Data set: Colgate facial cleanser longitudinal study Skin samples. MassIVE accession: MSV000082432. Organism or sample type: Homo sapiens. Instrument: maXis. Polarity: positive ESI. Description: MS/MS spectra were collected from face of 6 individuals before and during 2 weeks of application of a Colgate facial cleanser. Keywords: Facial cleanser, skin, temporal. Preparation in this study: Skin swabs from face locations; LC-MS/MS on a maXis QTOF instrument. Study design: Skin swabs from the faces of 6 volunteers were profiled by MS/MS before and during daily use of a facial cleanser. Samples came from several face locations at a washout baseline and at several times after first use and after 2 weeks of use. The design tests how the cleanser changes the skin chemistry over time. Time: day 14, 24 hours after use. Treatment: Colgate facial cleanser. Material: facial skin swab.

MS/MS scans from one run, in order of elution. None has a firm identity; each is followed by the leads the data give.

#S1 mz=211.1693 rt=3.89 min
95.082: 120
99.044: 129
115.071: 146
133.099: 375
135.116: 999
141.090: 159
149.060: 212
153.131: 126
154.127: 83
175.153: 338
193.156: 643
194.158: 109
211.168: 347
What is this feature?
Ion C13H23O2+, likely [M+H]+ of C13H22O2; structure open.

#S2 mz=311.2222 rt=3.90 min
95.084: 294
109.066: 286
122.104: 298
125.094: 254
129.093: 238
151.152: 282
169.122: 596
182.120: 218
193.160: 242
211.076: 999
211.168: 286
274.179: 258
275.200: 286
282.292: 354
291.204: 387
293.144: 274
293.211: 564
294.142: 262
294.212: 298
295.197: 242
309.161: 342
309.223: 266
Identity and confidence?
Composition C18H31O4+; not identified further. This scan alone may not settle the call. Some main peaks are unassigned, so the spectrum may be mixed.

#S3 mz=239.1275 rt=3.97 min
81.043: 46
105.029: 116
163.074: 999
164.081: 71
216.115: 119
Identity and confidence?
Ion C13H19O4+, likely [M+H]+ of C13H18O4; structure open. Likely class: Benzene and substituted derivatives. This scan alone may not settle the call.
Fragment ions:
163.074: C10H11O2+ loss of C3H8O2
Candidates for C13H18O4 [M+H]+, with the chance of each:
17% 1-(2-hydroxypropoxy)propan-2-yl benzoate, CC(O)COCC(C)OC(=O)c1ccccc1
8% 1-(1-hydroxypropan-2-yloxy)propan-2-yl benzoate, CC(CO)OCC(C)OC(=O)c1ccccc1
8% 2-(2-hydroxypropoxy)propyl benzoate, CC(O)COC(C)COC(=O)c1ccccc1
5% 3-(3-hydroxypropoxy)propyl benzoate, O=C(OCCCOCCCO)c1ccccc1
4% 2-(1-hydroxypropan-2-yloxy)propyl benzoate, CC(CO)OC(C)COC(=O)c1ccccc1
58% other

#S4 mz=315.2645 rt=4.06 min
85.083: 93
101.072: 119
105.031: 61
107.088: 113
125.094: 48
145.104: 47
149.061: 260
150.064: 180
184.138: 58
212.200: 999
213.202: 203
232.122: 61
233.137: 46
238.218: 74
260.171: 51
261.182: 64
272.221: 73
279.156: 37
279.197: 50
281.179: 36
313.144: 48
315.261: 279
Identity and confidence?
Best ion formula, uncertain: C17H35N2O3+.
Fragment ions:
101.072: C4H9N2O+
149.061: C9H9O2+
212.200: C13H26NO+
238.218: C15H28NO+ loss of C2H7NO2
272.221: C15H30NO3+ loss of C2H5N
315.261: precursor
Candidates, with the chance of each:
29% 2-[3-(decanoylamino)propyl-dimethylazaniumyl]acetate, CCCCCCCCCC(=O)NCCC[N+](C)(C)CC(=O)[O-] as [M+H]+
6% carboxymethyl-[3-(decanoylamino)propyl]-dimethylazanium, CCCCCCCCCC(=O)NCCC[N+](C)(C)CC(=O)O as [M]+
65% other

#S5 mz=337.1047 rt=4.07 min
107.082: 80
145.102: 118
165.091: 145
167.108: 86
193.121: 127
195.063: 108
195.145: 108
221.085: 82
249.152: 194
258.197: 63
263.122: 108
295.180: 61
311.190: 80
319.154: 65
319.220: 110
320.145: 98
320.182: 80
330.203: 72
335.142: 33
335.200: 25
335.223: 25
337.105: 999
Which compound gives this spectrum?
Best ion formula, uncertain: C18H18NaO5+. This ion alone may not settle the call.

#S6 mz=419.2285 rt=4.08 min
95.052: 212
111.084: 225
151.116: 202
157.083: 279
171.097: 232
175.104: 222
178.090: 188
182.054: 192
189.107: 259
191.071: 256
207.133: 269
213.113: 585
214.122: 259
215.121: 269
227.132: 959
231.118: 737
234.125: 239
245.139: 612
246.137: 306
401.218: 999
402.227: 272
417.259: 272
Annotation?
Best ion formula, uncertain: C20H35O9+. This scan alone may not settle the call. Some main peaks are unassigned, so the spectrum may be mixed.

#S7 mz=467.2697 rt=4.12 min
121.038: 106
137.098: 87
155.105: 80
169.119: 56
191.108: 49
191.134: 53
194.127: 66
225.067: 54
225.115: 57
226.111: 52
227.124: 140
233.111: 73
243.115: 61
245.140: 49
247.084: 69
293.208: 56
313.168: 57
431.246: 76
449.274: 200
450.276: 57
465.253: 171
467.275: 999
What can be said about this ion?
Mass differences fit 2 H2O to 431.246.

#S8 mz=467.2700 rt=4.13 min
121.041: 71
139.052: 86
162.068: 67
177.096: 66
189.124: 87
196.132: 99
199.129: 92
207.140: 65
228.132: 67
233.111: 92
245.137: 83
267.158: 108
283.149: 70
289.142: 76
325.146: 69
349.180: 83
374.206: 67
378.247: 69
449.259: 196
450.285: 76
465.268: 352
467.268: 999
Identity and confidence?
Mass differences fit H2O to 449.259.

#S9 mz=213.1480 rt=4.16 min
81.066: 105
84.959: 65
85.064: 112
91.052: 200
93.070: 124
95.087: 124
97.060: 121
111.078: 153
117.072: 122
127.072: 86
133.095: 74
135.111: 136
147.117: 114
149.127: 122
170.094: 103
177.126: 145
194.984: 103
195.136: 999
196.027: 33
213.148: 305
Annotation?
Ion C12H21O3+, likely [M+H]+ of C12H20O3; structure open.
Fragment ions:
85.064: C5H9O+
93.070: C7H9+
147.117: C11H15+ loss of CH6O3
177.126: C12H17O+ loss of 2 H2O
195.136: C12H19O2+ loss of H2O
213.148: precursor

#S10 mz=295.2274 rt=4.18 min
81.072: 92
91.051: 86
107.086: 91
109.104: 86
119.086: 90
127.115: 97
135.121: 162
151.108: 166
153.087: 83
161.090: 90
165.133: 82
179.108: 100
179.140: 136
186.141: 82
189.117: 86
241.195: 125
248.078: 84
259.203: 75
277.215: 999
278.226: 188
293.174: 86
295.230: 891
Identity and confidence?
Mass differences fit 3 H2O to 241.195. Formula candidates: C18H31O3+, score 0.87. Top candidate: [M+H]+ of C18H30O3. If C18H31O3+: assigned ions: 277.215 C18H29O2+, 241.195 C18H25+, 179.108 C11H15O2+, 119.086 C9H11+, 107.086 C8H11+. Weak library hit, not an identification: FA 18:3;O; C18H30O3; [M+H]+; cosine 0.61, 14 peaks.

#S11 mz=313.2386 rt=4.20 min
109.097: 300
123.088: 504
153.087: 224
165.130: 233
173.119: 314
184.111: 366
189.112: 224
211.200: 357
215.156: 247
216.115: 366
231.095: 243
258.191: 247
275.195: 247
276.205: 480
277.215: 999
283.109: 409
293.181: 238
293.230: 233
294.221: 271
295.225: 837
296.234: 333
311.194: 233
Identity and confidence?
Composition C18H33O4+; not identified further. This scan alone may not settle the call. Some main peaks are unassigned, so the spectrum may be mixed.

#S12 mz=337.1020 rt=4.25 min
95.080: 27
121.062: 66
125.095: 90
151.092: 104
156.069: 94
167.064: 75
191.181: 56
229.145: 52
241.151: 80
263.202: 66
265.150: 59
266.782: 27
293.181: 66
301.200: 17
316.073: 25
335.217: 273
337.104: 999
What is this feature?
Best ion formula, uncertain: C18H18NaO5+. This ion alone may not settle the call.

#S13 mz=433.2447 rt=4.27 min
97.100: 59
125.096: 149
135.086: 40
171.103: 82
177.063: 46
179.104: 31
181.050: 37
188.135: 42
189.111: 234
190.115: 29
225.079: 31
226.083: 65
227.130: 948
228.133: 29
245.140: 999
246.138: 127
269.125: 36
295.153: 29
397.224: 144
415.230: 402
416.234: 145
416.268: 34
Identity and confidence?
Best ion formula, uncertain: C21H37O9+. This scan alone may not settle the call.

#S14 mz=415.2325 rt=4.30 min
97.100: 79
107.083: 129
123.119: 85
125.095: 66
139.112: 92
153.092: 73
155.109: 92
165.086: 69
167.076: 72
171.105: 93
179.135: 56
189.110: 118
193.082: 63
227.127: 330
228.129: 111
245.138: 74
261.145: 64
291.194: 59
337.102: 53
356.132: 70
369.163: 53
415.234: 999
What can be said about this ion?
Composition C21H35O8+; not identified further. This ion alone may not settle the call.

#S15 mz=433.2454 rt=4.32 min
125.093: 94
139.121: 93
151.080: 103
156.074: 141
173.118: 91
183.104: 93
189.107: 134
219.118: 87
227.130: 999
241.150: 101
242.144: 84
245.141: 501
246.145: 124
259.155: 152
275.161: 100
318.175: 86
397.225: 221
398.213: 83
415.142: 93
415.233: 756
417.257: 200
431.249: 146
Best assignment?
Composition C21H37O9+; not identified further. This scan alone may not settle the call.
